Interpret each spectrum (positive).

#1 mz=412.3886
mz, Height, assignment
129.102, 14, C6H13N2O+
130.159, 7, C8H20N+
174.160, 3, 
296.294, 100, C19H38NO+
297.298, 8, 
341.352, 42, C21H45N2O+ loss of C3H5NO
342.355, 4, 
Best ion formula, uncertain: C24H50N3O2+. Estimated probability 0.88. RT 44.8 min.

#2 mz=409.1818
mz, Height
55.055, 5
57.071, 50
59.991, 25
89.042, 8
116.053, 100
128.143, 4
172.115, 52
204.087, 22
Low-mass fragments fit 57.071 C4H9+, 55.055 C4H7+. Formula: undetermined. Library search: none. RT 44.7 min.

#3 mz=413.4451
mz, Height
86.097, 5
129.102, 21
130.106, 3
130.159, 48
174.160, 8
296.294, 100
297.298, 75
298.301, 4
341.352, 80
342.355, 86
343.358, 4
Low-mass fragments fit 174.160 C8H20N3O+, 130.159 C8H20N+, 129.102 C6H13N2O+. Formula: undetermined. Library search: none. RT 44.8 min.

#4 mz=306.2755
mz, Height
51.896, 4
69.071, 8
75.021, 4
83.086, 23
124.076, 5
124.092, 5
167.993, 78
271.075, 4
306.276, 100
Low-mass fragments fit 83.086 C6H11+, 69.071 C5H9+. Formula: undetermined. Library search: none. RT 44.8 min.

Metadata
Source given for the study: environmental samples
Method: carboxylic derivatization
Project: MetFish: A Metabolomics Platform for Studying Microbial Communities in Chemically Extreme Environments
